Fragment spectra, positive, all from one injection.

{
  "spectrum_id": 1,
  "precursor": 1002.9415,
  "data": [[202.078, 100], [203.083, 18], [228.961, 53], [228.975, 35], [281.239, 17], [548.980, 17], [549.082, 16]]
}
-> Tentative composition C64H124NO6+. Much of the strong signal is not assigned to this ion. tR 12.9 min. Energy setting: 23.

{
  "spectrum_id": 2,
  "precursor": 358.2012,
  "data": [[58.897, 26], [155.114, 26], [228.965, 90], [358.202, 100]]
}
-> Composition C21H28NO4+; not identified further. A better scan would help confirm this. tR 12.9 min. Energy setting: 23.

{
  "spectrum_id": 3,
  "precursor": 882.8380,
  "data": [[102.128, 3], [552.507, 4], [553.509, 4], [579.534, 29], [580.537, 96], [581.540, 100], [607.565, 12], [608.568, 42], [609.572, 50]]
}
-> Tentative composition C55H110NO6+. What was isolated is the M+2 isotope of that ion. tR 13.0 min. Energy setting: 23.

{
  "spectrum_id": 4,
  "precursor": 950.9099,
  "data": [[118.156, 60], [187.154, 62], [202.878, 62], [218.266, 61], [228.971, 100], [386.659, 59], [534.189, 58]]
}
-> Tentative composition C60H120NO6+. tR 13.0 min. Energy setting: 23.

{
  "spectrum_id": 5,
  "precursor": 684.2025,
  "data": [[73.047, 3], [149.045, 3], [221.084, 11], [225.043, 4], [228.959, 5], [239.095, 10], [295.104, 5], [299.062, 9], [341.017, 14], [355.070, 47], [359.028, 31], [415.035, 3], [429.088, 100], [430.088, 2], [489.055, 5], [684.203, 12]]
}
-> Reads as siloxane background ion. Confidence 0.95. tR 13.0 min. Energy setting: 23.

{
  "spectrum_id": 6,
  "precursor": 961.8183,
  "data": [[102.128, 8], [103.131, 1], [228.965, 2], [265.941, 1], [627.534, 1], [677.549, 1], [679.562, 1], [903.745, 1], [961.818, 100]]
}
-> Composition C61H110NaO6+; not identified further. tR 13.0 min. Energy setting: 23.

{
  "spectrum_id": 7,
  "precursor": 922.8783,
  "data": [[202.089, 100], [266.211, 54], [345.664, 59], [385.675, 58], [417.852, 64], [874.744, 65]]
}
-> Tentative composition C58H116NO6+. Much of the strong signal is not assigned to this ion. tR 13.0 min. Energy setting: 23.

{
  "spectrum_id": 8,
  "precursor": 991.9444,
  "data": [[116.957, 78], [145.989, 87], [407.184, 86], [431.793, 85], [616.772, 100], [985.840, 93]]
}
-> Tentative composition C63H124NO6+. What was isolated is the M+1 isotope of that ion. tR 13.0 min. Energy setting: 23.

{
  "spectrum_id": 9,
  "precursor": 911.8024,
  "data": [[605.550, 1, "C39H73O4+"], [627.532, 4, "C39H72NaO4+"], [629.547, 1, "C39H74NaO4+"], [911.802, 100, "C57H108NaO6+ (precursor)"]]
}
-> Tentative composition C57H108NaO6+. tR 13.0 min. Energy setting: 23.

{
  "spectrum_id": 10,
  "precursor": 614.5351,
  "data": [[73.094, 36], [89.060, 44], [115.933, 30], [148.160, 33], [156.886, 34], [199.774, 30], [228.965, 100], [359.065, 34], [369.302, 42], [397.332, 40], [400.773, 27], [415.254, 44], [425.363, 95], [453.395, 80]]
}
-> Composition C36H72NO6+; not identified further. Much of the strong signal is not assigned to this ion. tR 13.0 min. Energy setting: 23.

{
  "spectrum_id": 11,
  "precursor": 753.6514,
  "data": [[228.963, 1], [385.307, 10, "C24H42NaO2+"], [753.650, 100, "C51H86NaO2+ (precursor)"]]
}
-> A weak lead: CE 24:3, C51H86O2, [M+Na]+. Another ion of the same compound would help confirm this. Confidence 0.69. tR 13.0 min. Energy setting: 23.

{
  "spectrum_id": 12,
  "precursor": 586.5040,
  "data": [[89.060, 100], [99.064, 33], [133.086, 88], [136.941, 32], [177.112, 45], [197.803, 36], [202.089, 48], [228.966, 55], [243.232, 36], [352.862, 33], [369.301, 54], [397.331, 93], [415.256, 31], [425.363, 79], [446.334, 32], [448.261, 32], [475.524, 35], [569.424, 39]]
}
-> Ion C34H68NO6+, likely [M+NH4]+ of C34H64O6; structure open. tR 13.0 min. Energy setting: 23.

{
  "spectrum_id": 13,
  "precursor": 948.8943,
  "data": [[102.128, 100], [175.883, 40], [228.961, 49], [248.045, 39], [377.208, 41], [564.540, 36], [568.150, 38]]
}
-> Tentative composition C60H118NO6+. tR 13.0 min. Energy setting: 23.

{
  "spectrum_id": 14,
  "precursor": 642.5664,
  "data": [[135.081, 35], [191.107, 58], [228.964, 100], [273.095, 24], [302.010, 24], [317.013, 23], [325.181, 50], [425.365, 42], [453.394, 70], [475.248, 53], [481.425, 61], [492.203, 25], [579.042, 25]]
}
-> Composition C38H76NO6+; not identified further. A better scan would help confirm this. tR 13.0 min. Energy setting: 23.

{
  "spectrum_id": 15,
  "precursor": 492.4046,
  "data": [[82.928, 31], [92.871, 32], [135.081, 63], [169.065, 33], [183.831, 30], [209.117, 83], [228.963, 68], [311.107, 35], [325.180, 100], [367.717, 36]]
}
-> Tentative composition C30H54NO4+. A better scan would help confirm this. Much of the strong signal is not assigned to this ion. tR 13.1 min. Energy setting: 23.

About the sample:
Species: Homo sapiens
MS platform: Thermo Orbitrap Exploris 240
Run details: strain: HFF-hTERT fibroblasts; time: 24 hours post infection; material: cultured fibroblast cells; treatment: mock infection; infection status: Uninfected
Data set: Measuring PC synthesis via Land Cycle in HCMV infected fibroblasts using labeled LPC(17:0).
